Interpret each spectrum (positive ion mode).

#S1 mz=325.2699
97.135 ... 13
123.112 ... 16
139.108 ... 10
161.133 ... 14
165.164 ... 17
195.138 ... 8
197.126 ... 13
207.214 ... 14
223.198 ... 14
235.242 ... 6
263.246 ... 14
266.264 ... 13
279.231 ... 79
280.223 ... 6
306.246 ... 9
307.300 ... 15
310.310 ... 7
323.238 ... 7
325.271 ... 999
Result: Composition C18H38NaO3+; not identified further. Another ion of the same compound would help confirm this. RT = 7.5 min

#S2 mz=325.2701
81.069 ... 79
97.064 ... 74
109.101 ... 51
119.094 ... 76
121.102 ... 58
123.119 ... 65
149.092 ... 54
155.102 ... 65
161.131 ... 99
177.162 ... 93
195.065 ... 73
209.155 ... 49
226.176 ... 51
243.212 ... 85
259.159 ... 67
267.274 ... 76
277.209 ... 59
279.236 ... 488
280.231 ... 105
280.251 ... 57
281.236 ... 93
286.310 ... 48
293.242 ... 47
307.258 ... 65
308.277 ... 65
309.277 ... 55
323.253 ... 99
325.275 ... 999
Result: Composition C20H37O3+; not identified further. A better scan would help confirm this. RT = 7.5 min

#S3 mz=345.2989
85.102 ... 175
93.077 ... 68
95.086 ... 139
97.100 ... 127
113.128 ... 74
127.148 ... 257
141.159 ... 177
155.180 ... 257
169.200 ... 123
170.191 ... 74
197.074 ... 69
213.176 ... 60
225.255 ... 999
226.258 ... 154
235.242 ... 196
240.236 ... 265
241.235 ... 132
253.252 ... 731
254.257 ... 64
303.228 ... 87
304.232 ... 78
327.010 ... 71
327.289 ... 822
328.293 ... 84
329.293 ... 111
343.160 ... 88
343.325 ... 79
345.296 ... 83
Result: Composition C20H41O4+; not identified further. A better scan would help confirm this. (p = 0.95). RT = 7.5 min.
Assigned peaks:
m/z 85.102 C6H13+
m/z 95.086 C7H11+
m/z 97.100 C7H13+
m/z 127.148 C9H19+
m/z 155.180 C11H23+
m/z 235.242 C17H31+
m/z 253.252 C17H33O+ (loss of C3H8O3)
m/z 327.289 C20H39O3+ (loss of H2O)
m/z 345.296 precursor

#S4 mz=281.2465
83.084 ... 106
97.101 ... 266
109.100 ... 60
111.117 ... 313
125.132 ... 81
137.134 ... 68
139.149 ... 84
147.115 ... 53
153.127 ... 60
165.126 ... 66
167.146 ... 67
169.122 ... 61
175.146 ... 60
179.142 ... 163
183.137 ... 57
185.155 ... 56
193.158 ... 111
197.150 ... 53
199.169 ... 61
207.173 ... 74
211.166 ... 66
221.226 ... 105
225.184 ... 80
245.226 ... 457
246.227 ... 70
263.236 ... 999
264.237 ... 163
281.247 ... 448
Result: Likely formula C18H32O2 ([M+H]+, ion C18H33O2+). Class: Fatty Acyls. (p = 0.82). RT = 7.4 min.
Assigned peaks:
m/z 83.084 C6H11+
m/z 97.101 C7H13+
m/z 109.100 C8H13+
m/z 111.117 C8H15+
m/z 125.132 C9H17+
m/z 153.127 C10H17O+
m/z 165.126 C11H17O+
m/z 169.122 C10H17O2+
m/z 179.142 C12H19O+
m/z 183.137 C11H19O2+ (loss of C7H14)
m/z 193.158 C13H21O+ (loss of C5H12O)
m/z 199.169 C12H23O2+ (loss of C6H10)
m/z 207.173 C14H23O+ (loss of C4H10O)
m/z 221.226 C16H29+ (loss of C2H4O2)
m/z 225.184 C14H25O2+ (loss of C4H8)
m/z 245.226 C18H29+ (loss of 2 H2O)
m/z 263.236 C18H31O+ (loss of H2O)
m/z 281.247 precursor

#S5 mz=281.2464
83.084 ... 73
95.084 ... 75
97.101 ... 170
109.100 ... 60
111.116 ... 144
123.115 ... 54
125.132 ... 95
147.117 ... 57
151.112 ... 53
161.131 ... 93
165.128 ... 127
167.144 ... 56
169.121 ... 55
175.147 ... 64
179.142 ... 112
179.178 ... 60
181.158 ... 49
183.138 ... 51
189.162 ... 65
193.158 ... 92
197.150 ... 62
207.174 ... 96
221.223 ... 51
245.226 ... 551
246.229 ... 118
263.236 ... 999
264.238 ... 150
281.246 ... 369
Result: Likely formula C18H32O2 ([M+H]+, ion C18H33O2+). Class: Fatty Acyls. (p = 0.83). RT = 7.5 min.
Assigned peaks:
m/z 83.084 C6H11+
m/z 95.084 C7H11+
m/z 97.101 C7H13+
m/z 109.100 C8H13+
m/z 111.116 C8H15+
m/z 125.132 C9H17+
m/z 147.117 C11H15+
m/z 151.112 C10H15O+
m/z 165.128 C11H17O+
m/z 167.144 C11H19O+
m/z 169.121 C10H17O2+
m/z 179.142 C12H19O+
m/z 179.178 C13H23+
m/z 181.158 C12H21O+
m/z 183.138 C11H19O2+ (loss of C7H14)
m/z 193.158 C13H21O+ (loss of C5H12O)
m/z 207.174 C14H23O+ (loss of C4H10O)
m/z 245.226 C18H29+ (loss of 2 H2O)
m/z 263.236 C18H31O+ (loss of H2O)
m/z 281.246 precursor

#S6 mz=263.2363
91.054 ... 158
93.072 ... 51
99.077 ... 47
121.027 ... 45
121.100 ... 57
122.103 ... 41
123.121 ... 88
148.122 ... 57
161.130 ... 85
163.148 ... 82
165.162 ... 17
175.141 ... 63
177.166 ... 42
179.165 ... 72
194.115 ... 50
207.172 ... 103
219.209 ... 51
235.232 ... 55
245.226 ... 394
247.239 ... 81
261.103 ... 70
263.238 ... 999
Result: Composition C18H31O+; not identified further. RT = 7.4 min

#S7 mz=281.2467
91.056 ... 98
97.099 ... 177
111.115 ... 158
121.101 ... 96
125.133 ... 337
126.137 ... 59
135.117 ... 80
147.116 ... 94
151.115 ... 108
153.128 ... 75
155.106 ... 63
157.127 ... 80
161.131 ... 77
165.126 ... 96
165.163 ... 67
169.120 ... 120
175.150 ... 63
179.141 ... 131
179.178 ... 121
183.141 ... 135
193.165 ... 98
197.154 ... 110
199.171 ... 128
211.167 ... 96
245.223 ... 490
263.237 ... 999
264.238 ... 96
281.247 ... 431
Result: Composition C18H33O2+; not identified further. A better scan would help confirm this. (p = 0.98). RT = 7.4 min.
Assigned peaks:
m/z 121.101 C9H13+
m/z 125.133 C9H17+
m/z 135.117 C10H15+
m/z 147.116 C11H15+
m/z 153.128 C10H17O+
m/z 155.106 C9H15O2+
m/z 165.126 C11H17O+
m/z 165.163 C12H21+
m/z 179.178 C13H23+
m/z 197.154 C12H21O2+ (loss of C6H12)
m/z 263.237 C18H31O+ (loss of H2O)
m/z 281.247 precursor

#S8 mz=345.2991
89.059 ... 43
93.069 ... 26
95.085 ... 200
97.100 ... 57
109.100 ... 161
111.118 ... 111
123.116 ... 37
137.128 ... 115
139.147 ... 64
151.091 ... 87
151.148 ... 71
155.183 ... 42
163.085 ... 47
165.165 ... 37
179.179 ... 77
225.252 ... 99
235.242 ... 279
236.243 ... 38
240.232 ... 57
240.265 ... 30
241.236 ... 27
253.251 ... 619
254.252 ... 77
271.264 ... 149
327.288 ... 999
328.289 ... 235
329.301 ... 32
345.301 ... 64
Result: Tentatively the lipid MG 17:0 (C20H40O4, [M+H]+). (p = 0.57). RT = 7.5 min.
Assigned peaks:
m/z 95.085 C7H11+
m/z 109.100 C8H13+
m/z 111.118 C8H15+
m/z 139.147 C10H19+
m/z 151.148 C11H19+
m/z 179.179 C13H23+
m/z 235.242 C17H31+
m/z 253.251 C17H33O+ (loss of C3H8O3)
m/z 271.264 C17H35O2+ (loss of C3H6O2)
m/z 327.288 C20H39O3+ (loss of H2O)
m/z 345.301 precursor

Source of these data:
Organism or sample type: Homo sapiens
Mass spectrometer: maXis
Preparation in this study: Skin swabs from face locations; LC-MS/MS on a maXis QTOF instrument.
Time: day 14, 84 hours after use
Treatment: Colgate facial cleanser
Material: facial skin swab
Project: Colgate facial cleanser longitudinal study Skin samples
Tags: Facial cleanser, skin, temporal
Accession: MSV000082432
